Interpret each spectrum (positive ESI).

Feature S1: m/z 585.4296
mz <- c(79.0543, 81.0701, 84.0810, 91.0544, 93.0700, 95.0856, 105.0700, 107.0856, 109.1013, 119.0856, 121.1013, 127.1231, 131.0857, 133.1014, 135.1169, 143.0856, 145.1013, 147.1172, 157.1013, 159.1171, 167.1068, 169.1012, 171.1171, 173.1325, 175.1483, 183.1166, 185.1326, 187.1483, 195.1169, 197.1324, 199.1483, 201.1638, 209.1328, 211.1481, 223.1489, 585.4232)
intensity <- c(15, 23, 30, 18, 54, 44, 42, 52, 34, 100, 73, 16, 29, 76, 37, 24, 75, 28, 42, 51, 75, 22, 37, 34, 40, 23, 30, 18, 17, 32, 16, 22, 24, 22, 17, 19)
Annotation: Fragments with one fitting formula: 173.1325 C13H17+, 171.1171 C13H15+, 169.1012 C13H13+, 159.1171 C12H15+, 157.1013 C12H13+, 147.1172 C11H15+, 145.1013 C11H13+, 143.0856 C11H11+, 135.1169 C10H15+, 133.1014 C10H13+, 131.0857 C10H11+, 127.1231 C7H15N2+, 121.1013 C9H13+, 119.0856 C9H11+, 109.1013 C8H13+, 107.0856 C8H11+, 105.0700 C8H9+, 95.0856 C7H11+, 93.0700 C7H9+, 91.0544 C7H7+, 84.0810 C5H10N+, 81.0701 C6H9+, 79.0543 C6H7+. Possible markers: 91.0544 (benzyl or tropylium), 84.0810 (lysine or pipecolate immonium). It comes off at 359 s.

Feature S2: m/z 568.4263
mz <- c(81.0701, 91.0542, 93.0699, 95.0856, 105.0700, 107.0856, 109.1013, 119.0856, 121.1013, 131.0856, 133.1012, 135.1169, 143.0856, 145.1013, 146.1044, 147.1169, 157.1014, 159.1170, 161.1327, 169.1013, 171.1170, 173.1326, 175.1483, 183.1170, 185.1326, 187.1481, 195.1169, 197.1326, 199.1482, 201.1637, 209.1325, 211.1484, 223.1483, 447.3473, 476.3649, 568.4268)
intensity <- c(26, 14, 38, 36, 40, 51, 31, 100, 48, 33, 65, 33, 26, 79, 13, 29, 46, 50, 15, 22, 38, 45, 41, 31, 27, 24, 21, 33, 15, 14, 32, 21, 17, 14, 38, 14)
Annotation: Fragments with one fitting formula: 173.1326 C13H17+, 171.1170 C13H15+, 169.1013 C13H13+, 161.1327 C12H17+, 159.1170 C12H15+, 157.1014 C12H13+, 147.1169 C11H15+, 145.1013 C11H13+, 143.0856 C11H11+, 135.1169 C10H15+, 133.1012 C10H13+, 131.0856 C10H11+, 121.1013 C9H13+, 119.0856 C9H11+, 109.1013 C8H13+, 107.0856 C8H11+, 105.0700 C8H9+, 95.0856 C7H11+, 93.0699 C7H9+, 91.0542 C7H7+, 81.0701 C6H9+. It comes off at 359 s.

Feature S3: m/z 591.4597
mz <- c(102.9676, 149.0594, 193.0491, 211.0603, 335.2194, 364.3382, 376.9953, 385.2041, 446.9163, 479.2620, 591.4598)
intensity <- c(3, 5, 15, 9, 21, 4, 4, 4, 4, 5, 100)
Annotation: Ion formula probably C36H63O6+. A better scan would help confirm this. It comes off at 360 s.

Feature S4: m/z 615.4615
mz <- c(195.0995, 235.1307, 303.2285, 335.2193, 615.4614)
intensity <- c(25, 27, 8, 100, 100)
assignment <- c("C9H16NaO3+", "C12H20NaO3+", "C18H32NaO2+", "C18H32NaO4+", "C36H64NaO6+ precursor")
Annotation: Ion formula probably C36H64NaO6+. It comes off at 361 s.

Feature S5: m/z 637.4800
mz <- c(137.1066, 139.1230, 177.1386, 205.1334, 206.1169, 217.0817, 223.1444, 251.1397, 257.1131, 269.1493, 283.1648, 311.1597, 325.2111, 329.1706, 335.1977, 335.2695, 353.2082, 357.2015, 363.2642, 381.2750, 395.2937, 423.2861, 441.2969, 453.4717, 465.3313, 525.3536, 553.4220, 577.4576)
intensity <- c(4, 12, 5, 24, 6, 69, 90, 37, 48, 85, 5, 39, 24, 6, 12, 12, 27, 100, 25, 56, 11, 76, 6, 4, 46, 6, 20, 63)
assignment <- c("C8H13N2+", "C8H15N2+", "C11H17N2+", "C12H17N2O+", "C12H16NO2+", "C8H13N2O5+", "C12H19N2O2+", "C13H19N2O3+", "C11H17N2O5+", "C13H21N2O4+", "C14H23N2O4+", "C15H23N2O5+", "C17H29N2O4+", "C15H25N2O6+", "C18H27N2O4+", "C20H35N2O2+", "C18H29N2O5+", "C17H29N2O6+", "C21H35N2O3+", "C21H37N2O4+", NA, "C23H39N2O5+", "C23H41N2O6+", NA, "C26H45N2O5+", "C28H49N2O7+", NA, "C34H61N2O5+ (loss of C2H4O2)")
Annotation: Likely formula C36H64N2O7 ([M+H]+, ion C36H65N2O7+). This ion alone may not settle the call. It comes off at 361 s.

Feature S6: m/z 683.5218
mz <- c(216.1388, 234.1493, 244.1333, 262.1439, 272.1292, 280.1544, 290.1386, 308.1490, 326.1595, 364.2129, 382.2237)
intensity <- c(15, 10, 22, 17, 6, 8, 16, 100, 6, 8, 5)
assignment <- c("C14H18NO+", "C14H20NO2+", "C15H18NO2+", "C15H20NO3+", "C16H18NO3+", "C15H22NO4+", "C16H20NO4+", "C16H22NO5+", "C16H24NO6+", "C20H30NO5+", "C20H32NO6+")
Annotation: Ion formula probably C38H71N2O8+. It comes off at 364 s.

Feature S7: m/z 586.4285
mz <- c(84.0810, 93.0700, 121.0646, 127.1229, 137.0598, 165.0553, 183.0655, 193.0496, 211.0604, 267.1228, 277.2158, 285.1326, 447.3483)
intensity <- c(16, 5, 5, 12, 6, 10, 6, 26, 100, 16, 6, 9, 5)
assignment <- c(NA, "C7H9+", "C8H9O+", NA, "C8H9O2+", "C9H9O3+", "C9H11O4+", "C10H9O4+", "C10H11O5+", "C14H19O5+", "C18H29O2+", "C14H21O6+", NA)
Annotation: Ion formula probably C32H60NO8+. This ion alone may not settle the call. It comes off at 365 s.

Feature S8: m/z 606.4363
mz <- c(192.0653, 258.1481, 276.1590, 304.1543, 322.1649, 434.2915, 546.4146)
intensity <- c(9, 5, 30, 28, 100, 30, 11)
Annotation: Precursor loses C2H4O2 to 546.4146. Ranked ion formulas (unconfirmed): C35H60NO7+ 0.66. If C35H60NO7+: main product ions: 546.4146 C33H56NO5+, 434.2915 C25H40NO5+, 322.1649 C17H24NO5+, 304.1543 C17H22NO4+, 276.1590 C16H22NO3+, 258.1481 C16H20NO2+, 192.0653 C10H10NO3+. It comes off at 367 s.

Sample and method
Source: Zea mays, Bacillus subtilis
Acquired on: Q-Exactive
Preparation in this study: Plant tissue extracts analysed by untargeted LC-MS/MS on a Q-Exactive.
Material: seed
Time: time point T2
Study: Corn Time Laps II
MassIVE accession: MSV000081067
